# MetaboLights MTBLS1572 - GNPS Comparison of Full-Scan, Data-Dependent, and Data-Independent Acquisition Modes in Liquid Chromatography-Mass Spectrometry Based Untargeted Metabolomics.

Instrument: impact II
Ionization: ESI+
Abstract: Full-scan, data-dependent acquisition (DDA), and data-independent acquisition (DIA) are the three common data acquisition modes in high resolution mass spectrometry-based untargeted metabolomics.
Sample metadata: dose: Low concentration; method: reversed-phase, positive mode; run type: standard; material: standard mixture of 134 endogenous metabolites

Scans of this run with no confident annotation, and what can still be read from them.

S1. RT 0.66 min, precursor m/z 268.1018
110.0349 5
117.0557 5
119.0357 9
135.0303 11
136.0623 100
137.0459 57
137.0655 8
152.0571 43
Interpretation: C10H14N5O4+; most likely C10H13N5O4 as [M+H]+. No structure assigned.
Peak formulas, by exact mass: 152.0571 = C5H6N5O+ | 137.0459 = C5H5N4O+ | 136.0623 = C5H6N5+ | 135.0303 = C5H3N4O+ | 117.0557 = C5H9O3+ | 110.0349 = C4H4N3O+
Structure candidates for C10H13N5O4 [M+H]+, most likely first: 2'-Deoxyguanosine, N=c1nc(O)c2ncn(C3CC(O)C(CO)O3)c2[nH]1: 20% | Oxetanocin G, N=c1nc(O)c2ncn(C3OC(CO)C3CO)c2[nH]1: 6% | Nc1ncnc2c1N=C[N+]2([O-])C1OC(CO)CC1O: 4% | Nc1nc(=O)c2ncn(C3OC(CO)CC3O)c2[nH]1: 4% | none of these: 66%

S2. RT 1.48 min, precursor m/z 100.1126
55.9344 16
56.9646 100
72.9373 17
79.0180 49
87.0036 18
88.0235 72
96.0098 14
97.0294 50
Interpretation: Best ion formula, uncertain: C6H14N+. Some main peaks are unassigned, so the spectrum may be mixed.

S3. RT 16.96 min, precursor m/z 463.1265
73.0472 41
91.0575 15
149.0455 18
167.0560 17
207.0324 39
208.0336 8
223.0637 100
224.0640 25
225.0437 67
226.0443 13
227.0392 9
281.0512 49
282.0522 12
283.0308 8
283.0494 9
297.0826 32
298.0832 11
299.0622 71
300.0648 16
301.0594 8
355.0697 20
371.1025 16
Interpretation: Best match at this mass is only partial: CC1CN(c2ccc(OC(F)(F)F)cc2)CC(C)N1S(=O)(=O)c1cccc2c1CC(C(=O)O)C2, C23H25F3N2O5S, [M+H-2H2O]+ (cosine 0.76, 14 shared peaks). No formula scored well.

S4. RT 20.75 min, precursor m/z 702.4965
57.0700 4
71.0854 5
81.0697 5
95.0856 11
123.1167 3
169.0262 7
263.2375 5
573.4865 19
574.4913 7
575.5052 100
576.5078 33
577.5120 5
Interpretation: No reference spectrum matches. Ranked ion formulas (unconfirmed): C41H68NO8+ (94% of fragment height); C39H69NNaO8+ (100% of fragment height).

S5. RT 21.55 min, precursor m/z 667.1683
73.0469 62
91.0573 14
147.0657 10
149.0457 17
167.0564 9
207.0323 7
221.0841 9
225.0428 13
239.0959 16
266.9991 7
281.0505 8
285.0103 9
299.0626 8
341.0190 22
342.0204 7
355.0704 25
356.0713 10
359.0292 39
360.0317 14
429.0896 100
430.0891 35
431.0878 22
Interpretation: Likely siloxane background ion.

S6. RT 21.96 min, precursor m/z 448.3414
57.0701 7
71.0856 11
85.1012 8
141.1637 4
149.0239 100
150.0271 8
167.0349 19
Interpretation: Best ion formula, uncertain: C27H46NO4+.
Peak formulas, by exact mass: 167.0349 = C8H7O4+ | 149.0239 = C8H5O3+ | 141.1637 = C10H21+ | 85.1012 = C6H13+ | 71.0856 = C5H11+ | 57.0701 = C4H9+

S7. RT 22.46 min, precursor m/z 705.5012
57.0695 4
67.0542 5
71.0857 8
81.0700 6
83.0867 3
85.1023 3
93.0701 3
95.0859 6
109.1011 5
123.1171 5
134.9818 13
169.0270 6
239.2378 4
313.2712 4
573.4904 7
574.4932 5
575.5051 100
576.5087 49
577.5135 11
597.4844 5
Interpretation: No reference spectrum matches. Ranked ion formulas (unconfirmed): C41H69O9+ (94% of fragment height).

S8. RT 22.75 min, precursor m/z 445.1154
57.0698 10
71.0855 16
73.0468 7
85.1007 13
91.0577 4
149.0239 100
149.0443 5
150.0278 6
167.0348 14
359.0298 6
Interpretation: Likely metal adduct ion.

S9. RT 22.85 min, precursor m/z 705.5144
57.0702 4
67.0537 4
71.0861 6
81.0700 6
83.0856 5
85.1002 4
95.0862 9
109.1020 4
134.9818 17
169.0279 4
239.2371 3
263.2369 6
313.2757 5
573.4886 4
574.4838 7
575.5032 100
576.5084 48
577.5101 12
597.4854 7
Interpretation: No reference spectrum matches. No formula scored well.

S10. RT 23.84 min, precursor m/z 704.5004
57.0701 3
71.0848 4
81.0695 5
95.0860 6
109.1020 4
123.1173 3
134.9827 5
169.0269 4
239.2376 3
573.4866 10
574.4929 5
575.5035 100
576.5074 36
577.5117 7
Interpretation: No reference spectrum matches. Ranked ion formulas (unconfirmed): C41H71NO6P+ (100% of fragment height).

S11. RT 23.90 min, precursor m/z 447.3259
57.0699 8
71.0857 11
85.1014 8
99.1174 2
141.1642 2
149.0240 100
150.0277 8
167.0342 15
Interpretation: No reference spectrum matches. No formula scored well.

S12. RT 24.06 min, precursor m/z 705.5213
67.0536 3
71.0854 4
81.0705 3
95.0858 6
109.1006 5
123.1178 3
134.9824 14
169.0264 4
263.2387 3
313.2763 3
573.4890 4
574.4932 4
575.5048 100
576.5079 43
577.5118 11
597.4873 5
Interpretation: Best ion formula, uncertain: C38H75NO8P+. The selected precursor is its M+1 isotope peak.

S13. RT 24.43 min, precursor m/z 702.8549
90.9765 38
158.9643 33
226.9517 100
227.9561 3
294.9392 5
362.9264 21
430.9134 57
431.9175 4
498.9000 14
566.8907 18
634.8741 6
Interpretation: Likely salt cluster ion: C10H6O16F6Na9+.

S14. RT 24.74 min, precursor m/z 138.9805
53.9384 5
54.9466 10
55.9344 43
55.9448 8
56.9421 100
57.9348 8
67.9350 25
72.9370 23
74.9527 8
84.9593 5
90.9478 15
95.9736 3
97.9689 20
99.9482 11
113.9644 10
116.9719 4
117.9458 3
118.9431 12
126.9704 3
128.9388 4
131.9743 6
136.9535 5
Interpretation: Likely inorganic or metal-containing ion.

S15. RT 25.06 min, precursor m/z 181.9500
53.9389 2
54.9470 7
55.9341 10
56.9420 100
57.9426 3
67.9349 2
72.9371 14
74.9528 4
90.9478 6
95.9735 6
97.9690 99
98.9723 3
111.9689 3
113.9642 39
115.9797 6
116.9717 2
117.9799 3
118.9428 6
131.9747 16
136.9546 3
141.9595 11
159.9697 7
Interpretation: Likely inorganic or metal-containing ion.
